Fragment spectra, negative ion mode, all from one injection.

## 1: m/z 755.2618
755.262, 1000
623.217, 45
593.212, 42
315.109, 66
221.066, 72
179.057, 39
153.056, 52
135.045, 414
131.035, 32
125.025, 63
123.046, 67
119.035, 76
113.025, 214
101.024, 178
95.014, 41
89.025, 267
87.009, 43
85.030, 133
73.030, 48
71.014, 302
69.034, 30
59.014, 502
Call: Ion C31H47O21-, likely [M-H]- of C31H48O21; structure open. Likely class: Organooxygen compounds. Collision energy 27.5.
Chance of each structure for C31H48O21 [M-H]-: OCC1OC(OC2C(O)C(CO)OC(OC3C(O)C(CO)OC(OC4C(O)C(CO)OC(OCc5ccccc5)C4O)C3O)C2O)C(O)C(O)C1O 0.20 | OCC1OC(OC2C(CO)OC(OC3C(CO)OC(OC4C(CO)OC(OCc5ccccc5)C(O)C4O)C(O)C3O)C(O)C2O)C(O)C(O)C1O 0.11 | none of these 0.69

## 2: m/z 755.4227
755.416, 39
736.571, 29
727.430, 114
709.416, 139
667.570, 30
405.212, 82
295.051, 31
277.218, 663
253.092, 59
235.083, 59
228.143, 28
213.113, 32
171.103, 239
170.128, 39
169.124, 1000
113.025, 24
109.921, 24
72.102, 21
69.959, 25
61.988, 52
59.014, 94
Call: Losses from the precursor: CO to 727.430, CH2O2 to 709.416. Low-mass fragments fit 171.103 C9H15O3-, 169.124 C10H17O2-, 59.014 C2H3O2-. Collision energy 27.5.

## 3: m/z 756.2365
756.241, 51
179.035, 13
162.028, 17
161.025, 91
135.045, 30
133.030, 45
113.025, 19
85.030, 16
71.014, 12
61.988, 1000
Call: Formula candidates: C33H42NO19- 0.87. Collision energy 27.5.

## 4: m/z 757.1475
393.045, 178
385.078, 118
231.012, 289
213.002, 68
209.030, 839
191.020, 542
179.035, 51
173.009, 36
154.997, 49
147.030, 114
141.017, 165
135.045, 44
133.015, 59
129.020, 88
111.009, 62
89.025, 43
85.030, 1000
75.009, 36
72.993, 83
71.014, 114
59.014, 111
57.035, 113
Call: Ion formula probably C31H33O22-. Collision energy 27.5.

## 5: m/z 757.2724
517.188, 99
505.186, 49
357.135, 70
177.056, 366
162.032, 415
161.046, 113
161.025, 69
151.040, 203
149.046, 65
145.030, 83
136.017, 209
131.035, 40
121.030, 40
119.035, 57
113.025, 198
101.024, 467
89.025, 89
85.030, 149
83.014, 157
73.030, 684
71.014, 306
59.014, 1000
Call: Assigned ions: 177.056 C10H9O3-, 101.024 C4H5O3-, 73.030 C3H5O2-, 59.014 C2H3O2-. Ion formula probably C38H45O16-. Collision energy 27.5.

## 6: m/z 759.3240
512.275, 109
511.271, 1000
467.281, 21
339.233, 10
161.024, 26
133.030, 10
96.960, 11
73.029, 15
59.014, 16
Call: Ion formula probably C39H51O15-. Collision energy 27.5.

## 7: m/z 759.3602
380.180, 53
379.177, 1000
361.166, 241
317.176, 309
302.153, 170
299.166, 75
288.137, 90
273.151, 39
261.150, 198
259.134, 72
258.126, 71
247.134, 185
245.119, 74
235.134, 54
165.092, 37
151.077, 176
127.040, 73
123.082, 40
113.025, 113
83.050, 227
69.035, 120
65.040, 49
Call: Ion formula probably C40H55O14-. Collision energy 27.5.

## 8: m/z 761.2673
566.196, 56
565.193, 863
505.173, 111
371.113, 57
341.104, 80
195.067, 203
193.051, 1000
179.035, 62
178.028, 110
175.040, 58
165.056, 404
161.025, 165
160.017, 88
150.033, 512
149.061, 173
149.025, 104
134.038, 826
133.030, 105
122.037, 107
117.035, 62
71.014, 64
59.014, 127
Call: Fragment formulas: 565.193 C27H33O13-, 193.051 C10H9O4-, 165.056 C9H9O3-. Ion formula probably C37H45O17-. Collision energy 27.5.

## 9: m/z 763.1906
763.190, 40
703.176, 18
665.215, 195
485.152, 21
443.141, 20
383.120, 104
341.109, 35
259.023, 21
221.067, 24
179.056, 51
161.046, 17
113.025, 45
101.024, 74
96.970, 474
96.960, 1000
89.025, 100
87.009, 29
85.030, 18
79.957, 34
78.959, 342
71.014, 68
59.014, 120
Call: Losses from the precursor: H3PO4 to 665.215. Low-mass fragments fit 101.024 C4H5O3-, 89.025 C3H5O3-, 71.014 C3H3O2-, 59.014 C2H3O2-. Collision energy 27.5.

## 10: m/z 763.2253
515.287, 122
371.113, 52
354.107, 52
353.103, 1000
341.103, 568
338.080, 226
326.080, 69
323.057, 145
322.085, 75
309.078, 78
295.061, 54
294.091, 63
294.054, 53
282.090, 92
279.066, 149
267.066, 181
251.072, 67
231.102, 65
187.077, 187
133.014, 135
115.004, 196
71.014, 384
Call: Low-mass fragments fit 115.004 C4H3O4-, 71.014 C3H3O2-. Collision energy 27.5.

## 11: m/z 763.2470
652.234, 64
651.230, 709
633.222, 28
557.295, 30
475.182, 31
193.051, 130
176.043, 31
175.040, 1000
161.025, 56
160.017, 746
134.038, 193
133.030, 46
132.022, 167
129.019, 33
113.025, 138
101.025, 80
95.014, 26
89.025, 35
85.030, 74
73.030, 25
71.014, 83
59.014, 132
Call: Ion formula probably C36H43O18-. Collision energy 27.5.

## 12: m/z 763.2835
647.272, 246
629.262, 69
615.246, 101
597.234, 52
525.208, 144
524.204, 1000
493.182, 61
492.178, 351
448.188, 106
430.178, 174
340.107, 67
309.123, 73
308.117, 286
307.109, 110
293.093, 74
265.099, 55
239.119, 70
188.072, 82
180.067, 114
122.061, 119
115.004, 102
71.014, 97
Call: Low-mass fragments fit 122.061 C7H8NO-, 115.004 C4H3O4-, 71.014 C3H3O2-. Collision energy 27.5.

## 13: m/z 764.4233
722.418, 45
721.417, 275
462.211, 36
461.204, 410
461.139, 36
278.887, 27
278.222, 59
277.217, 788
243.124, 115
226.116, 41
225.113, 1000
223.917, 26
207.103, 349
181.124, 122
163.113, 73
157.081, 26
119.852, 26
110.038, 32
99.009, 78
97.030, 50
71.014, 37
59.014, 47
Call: Losses from the precursor: HNCO to 721.417. Low-mass fragments fit 163.113 C11H15O-, 99.009 C4H3O3-. Collision energy 27.5.

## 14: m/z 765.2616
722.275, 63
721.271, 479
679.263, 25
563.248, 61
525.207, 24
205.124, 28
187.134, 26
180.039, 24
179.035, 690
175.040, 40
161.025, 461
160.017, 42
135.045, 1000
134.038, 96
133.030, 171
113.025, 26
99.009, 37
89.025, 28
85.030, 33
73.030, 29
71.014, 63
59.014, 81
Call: Losses from the precursor: CO2 to 721.271. Ion C36H45O18-, likely [M-H]- of C36H46O18; structure open. Collision energy 27.5.

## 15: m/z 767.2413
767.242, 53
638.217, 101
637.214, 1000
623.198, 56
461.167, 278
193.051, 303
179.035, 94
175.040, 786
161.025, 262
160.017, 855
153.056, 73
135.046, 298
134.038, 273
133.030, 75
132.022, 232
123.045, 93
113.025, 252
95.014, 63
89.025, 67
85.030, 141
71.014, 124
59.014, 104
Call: Assigned ions: 637.214 C30H37O15-, 193.051 C10H9O4-, 175.040 C10H7O3-. Ion C35H43O19-, likely [M-H]- of C35H44O19; structure open. Collision energy 27.5.

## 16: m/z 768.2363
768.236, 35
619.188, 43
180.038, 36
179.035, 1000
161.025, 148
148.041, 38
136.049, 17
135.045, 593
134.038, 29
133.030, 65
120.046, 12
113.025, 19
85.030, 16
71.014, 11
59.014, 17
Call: Ion formula probably C34H42NO19-. Collision energy 27.5.

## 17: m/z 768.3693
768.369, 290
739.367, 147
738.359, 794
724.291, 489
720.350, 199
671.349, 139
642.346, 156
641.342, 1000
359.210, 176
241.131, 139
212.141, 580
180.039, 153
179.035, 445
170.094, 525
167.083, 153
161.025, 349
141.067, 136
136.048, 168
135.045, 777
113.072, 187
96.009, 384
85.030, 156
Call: Losses from the precursor: CH2O to 738.359. Low-mass fragments fit 170.094 C7H12N3O2-, 167.083 C8H11N2O2-, 113.072 C5H9N2O-, 96.009 C4H2NO2-, 85.030 C4H5O2-. Collision energy 27.5.

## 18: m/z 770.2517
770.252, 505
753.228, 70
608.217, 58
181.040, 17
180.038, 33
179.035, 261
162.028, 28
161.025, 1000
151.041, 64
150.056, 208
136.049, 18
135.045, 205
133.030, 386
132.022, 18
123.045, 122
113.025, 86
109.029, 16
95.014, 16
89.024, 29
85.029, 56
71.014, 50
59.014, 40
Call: Assigned ions: 161.025 C9H5O3-, 133.030 C8H5O2-. Ion formula probably C34H44NO19-. Collision energy 27.5.

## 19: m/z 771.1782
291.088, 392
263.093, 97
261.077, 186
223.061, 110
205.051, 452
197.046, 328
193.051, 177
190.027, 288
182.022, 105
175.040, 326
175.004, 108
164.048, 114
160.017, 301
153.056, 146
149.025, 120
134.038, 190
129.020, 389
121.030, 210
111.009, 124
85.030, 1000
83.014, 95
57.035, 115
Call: Low-mass fragments fit 153.056 C8H9O3-, 129.020 C5H5O4-, 111.009 C5H3O3-, 85.030 C4H5O2-, 57.035 C3H5O-. Collision energy 27.5.

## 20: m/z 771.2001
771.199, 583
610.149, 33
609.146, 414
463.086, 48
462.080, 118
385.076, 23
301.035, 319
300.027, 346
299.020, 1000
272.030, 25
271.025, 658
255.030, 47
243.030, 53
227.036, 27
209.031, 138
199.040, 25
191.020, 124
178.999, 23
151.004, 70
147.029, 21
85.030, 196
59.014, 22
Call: Assigned ions: 609.146 C27H29O16-, 301.035 C15H9O7-. Tentatively Quercetin 3-galactoside-7-neohesperidoside, CC1OC(OC2C(Oc3cc(O)c4c(=O)c(OC5OC(CO)C(O)C(O)C5O)c(-c5ccc(O)c(O)c5)oc4c3)OC(CO)C(O)C2O)C(O)C(O)C1O or a related isomer (C33H40O21, [M-H]-). Likely class: Flavonoids. Collision energy 27.5.
Chance of each structure for C33H40O21 [M-H]-: CC1OC(Oc2c(-c3ccc(O)c(O)c3)oc3cc(OC4OC(CO)C(O)C(O)C4O)cc(O)c3c2=O)C(OC2OC(CO)C(O)C(O)C2O)C(O)C1O 0.20 | CC1OC(OC2C(Oc3c(-c4ccc(O)c(O)c4)oc4cc(OC5OC(CO)C(O)C(O)C5O)cc(O)c4c3=O)OC(CO)C(O)C2O)C(O)C(O)C1O 0.15 | Quercetin 3-galactoside-7-neohesperidoside, CC1OC(OC2C(Oc3cc(O)c4c(=O)c(OC5OC(CO)C(O)C(O)C5O)c(-c5ccc(O)c(O)c5)oc4c3)OC(CO)C(O)C2O)C(O)C(O)C1O 0.13 | quercetin 3-rutinoside-7-galactoside, CC1OC(OCC2OC(Oc3c(-c4ccc(O)c(O)c4)oc4cc(OC5OC(CO)C(O)C(O)C5O)cc(O)c4c3=O)C(O)C(O)C2O)C(O)C(O)C1O 0.12 | none of these 0.40

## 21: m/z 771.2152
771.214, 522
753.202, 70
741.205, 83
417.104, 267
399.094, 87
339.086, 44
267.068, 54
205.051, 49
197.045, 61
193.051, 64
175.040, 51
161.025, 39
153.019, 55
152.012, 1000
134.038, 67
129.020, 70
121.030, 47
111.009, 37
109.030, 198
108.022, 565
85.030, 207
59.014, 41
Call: Ion C37H39O18-, likely [M-H]- of C37H40O18; structure open. Collision energy 27.5.

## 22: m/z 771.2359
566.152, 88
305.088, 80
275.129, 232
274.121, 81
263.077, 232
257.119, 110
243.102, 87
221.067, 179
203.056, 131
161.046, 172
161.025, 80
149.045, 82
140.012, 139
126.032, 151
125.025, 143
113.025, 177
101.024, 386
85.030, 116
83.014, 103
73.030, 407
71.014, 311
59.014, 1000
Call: Low-mass fragments fit 113.025 C5H5O3-, 101.024 C4H5O3-, 73.030 C3H5O2-, 71.014 C3H3O2-, 59.014 C2H3O2-. Collision energy 27.5.

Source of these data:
Species named by the depositors: Leonurus japonicus
Mass spectrometer: Q Exactive
Study: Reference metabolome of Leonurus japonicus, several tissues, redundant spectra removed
